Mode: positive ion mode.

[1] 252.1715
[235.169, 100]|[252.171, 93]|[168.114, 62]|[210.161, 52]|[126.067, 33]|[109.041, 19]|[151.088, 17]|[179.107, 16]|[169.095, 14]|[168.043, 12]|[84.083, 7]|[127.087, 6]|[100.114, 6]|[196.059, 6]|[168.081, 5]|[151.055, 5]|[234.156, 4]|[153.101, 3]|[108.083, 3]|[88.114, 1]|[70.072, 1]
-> Precursor loses C2H2O to 210.161. Ranked ion formulas (unconfirmed): C13H22N3O2+ 0.11. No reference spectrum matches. Retention time: 3.3 min.

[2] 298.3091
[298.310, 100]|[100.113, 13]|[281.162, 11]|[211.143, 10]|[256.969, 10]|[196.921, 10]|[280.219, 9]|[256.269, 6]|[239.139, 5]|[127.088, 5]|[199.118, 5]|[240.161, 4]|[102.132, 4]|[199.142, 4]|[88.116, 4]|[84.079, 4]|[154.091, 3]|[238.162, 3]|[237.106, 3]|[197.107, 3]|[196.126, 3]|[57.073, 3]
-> Tentative composition C19H40NO+. This scan alone may not settle the call. Retention time: 3.3 min.

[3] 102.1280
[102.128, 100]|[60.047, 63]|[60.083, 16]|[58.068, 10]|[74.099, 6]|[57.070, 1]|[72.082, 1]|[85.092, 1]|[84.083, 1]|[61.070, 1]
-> Tentative composition C6H16N+. Retention time: 3.4 min.

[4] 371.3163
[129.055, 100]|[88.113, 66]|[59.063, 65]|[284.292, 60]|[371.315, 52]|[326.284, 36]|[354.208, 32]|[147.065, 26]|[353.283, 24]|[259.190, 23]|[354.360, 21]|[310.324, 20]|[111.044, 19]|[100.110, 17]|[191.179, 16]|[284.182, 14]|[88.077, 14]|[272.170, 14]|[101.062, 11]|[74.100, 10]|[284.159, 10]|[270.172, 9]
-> Likely Di(2-ethylhexyl) adipate, CCCCC(CC)COC(=O)CCCCC(=O)OCC(CC)CCCC or a close isomer (C22H42O4, [M+H]+). Retention time: 3.4 min.

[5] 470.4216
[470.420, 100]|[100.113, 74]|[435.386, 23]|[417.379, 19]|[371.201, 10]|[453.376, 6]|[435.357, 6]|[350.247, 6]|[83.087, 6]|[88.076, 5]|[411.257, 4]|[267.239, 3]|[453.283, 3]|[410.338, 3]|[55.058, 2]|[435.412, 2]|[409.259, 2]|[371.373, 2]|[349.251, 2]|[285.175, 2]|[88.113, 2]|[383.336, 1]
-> Ion formula C28H56NO4+; adduct and structure open. Class: Fatty Acyls. This scan alone may not settle the call. Retention time: 3.4 min.
Assigned peaks: 435.386 C28H51O3+; 470.420 C28H56NO4+ precursor

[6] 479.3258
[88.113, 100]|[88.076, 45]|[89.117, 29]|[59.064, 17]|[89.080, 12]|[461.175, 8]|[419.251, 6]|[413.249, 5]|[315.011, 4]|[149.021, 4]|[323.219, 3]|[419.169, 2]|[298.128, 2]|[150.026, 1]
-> Small ions: 88.113 C5H14N+, 88.076 C4H10NO+. No confident formula. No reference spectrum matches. Retention time: 3.4 min.

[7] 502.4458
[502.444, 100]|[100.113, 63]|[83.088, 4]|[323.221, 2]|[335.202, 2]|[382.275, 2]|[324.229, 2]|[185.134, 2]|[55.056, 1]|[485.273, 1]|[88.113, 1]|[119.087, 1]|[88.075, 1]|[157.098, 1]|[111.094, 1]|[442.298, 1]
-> Small ions: 100.113 C6H14N+. Ranked ion formulas (unconfirmed): C29H60NO5+ 0.28. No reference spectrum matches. Retention time: 3.4 min.

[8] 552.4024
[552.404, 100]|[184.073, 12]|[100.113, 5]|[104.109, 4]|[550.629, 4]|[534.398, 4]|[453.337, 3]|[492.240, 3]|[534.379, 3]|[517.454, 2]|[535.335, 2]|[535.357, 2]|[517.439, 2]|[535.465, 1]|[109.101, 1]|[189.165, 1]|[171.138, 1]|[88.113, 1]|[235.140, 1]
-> A weak lead: LPC 20:0, C28H58NO7P, [M+H]+. Retention time: 3.4 min.

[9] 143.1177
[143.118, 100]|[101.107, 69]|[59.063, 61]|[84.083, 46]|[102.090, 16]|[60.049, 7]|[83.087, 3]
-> Tentative composition C7H15N2O+. This ion alone may not settle the call. Retention time: 3.4 min.

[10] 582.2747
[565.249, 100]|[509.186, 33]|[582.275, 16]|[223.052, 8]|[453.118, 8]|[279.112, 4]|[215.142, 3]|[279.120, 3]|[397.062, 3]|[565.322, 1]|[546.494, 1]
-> Tentative composition C29H46NO7P2+. Retention time: 3.4 min.
Assigned peaks: 223.052 C11H12O3P+; 279.112 C8H25O6P2+; 509.186 C25H35O7P2+; 565.249 C29H43O7P2+; 582.275 C29H46NO7P2+ precursor

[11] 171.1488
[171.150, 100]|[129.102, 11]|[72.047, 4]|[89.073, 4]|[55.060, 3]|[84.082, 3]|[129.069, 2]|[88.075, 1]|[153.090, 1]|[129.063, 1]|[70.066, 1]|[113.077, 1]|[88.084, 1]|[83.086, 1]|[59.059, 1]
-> Likely formula C9H18N2O ([M+H]+, ion C9H19N2O+). Retention time: 3.5 min.

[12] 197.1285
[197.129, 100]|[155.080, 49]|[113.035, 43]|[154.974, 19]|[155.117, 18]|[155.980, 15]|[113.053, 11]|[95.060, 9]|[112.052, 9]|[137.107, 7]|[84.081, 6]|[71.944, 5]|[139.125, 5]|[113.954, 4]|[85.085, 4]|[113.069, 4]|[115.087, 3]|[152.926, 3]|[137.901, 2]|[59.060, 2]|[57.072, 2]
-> Tentative composition C10H17N2O2+. This scan alone may not settle the call. Retention time: 3.5 min.

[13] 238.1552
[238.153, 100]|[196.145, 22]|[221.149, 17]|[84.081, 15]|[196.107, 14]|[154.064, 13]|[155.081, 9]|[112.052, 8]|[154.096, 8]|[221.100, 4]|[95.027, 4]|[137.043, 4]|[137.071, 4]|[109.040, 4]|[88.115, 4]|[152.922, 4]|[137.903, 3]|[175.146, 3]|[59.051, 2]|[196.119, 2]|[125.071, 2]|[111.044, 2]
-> Tentative composition C12H20N3O2+. This ion alone may not settle the call. Retention time: 3.5 min.
Assigned peaks: 84.081 C5H10N+; 109.040 C5H5N2O+; 111.044 C6H7O2+; 125.071 C6H9N2O+; 137.071 C7H9N2O+; 155.081 C7H11N2O2+; 196.107 C9H14N3O2+; 196.145 C10H18N3O+; 238.153 C12H20N3O2+ precursor

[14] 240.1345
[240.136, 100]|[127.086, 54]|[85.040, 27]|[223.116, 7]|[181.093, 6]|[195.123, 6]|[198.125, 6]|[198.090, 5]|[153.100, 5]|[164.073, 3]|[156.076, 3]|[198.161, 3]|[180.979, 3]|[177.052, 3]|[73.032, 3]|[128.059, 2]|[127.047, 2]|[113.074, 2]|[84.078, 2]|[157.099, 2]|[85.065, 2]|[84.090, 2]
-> Likely formula C11H17N3O3 ([M+H]+, ion C11H18N3O3+). This scan alone may not settle the call. Retention time: 3.5 min.
Assigned peaks: 85.040 C3H5N2O+; 127.086 C6H11N2O+; 156.076 C6H10N3O2+; 240.136 C11H18N3O3+ precursor

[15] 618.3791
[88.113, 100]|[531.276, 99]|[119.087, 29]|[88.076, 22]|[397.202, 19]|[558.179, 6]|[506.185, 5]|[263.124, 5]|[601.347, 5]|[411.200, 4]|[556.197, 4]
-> Small ions: 88.113 C5H14N+, 88.076 C4H10NO+. No confident formula. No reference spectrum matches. Retention time: 3.5 min.

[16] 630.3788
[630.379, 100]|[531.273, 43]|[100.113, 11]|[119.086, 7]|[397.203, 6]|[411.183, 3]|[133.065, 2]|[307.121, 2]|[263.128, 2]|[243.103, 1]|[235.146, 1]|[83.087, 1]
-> Small ions: 119.086 C9H11+, 100.113 C6H14N+. Ranked ion formulas (unconfirmed): C39H52NO6+ 0.24; C32H57NO9P+ 0.21. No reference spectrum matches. Retention time: 3.5 min.

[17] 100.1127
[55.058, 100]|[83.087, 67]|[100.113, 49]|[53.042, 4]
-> Ion formula C6H14N+; adduct and structure open. Retention time: 3.5 min.

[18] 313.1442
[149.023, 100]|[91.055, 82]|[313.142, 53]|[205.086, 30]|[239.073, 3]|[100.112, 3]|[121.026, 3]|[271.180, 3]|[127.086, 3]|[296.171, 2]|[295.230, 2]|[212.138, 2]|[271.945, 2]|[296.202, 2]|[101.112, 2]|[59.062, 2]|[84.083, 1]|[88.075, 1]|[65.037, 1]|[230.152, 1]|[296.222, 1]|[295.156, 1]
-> Likely Benzyl butyl phthalate, CCCCOC(=O)c1ccccc1C(=O)OCc1ccccc1 or a close isomer (C19H20O4, [M+H]+). Class: Benzene and substituted derivatives. Retention time: 3.5 min.
Ranked candidates for C19H20O4 [M+H]+: Benzyl butyl phthalate, CCCCOC(=O)c1ccccc1C(=O)OCc1ccccc1 0.45; not listed 0.55
Assigned peaks: 91.055 C7H7+; 149.023 C8H5O3+; 205.086 C12H13O3+; 313.142 C19H21O4+ precursor

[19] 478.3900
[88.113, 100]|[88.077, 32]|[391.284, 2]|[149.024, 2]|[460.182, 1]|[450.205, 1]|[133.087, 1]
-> Tentative composition C29H52NO4+. This scan alone may not settle the call. Retention time: 3.5 min.

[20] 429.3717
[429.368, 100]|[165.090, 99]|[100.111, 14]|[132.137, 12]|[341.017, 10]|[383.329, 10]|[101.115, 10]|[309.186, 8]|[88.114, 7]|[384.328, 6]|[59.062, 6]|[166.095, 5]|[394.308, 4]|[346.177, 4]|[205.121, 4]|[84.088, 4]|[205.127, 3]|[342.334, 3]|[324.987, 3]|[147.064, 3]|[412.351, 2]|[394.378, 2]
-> Precursor loses C2H6O to 383.329. Small ions: 100.111 C6H14N+. No confident formula. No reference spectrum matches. Retention time: 3.6 min.

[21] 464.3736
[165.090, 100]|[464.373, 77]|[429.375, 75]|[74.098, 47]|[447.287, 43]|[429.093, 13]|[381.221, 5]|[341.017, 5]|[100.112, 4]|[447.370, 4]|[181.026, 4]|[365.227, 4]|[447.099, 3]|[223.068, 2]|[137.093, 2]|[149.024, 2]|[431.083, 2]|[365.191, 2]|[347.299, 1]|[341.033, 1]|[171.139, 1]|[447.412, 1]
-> Tentative composition C28H50NO4+. This scan alone may not settle the call. Retention time: 3.6 min.

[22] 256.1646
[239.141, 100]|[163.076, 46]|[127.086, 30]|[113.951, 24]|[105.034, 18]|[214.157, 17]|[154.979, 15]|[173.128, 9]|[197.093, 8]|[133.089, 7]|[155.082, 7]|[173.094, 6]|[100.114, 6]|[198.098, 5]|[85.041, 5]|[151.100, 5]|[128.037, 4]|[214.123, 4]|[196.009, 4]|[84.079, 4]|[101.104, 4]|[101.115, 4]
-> Tentative composition C12H22N3O3+. Retention time: 3.6 min.

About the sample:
Organism or sample type: Homo sapiens
Clinical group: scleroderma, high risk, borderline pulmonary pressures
Material: plasma
Treatment: rest
Method: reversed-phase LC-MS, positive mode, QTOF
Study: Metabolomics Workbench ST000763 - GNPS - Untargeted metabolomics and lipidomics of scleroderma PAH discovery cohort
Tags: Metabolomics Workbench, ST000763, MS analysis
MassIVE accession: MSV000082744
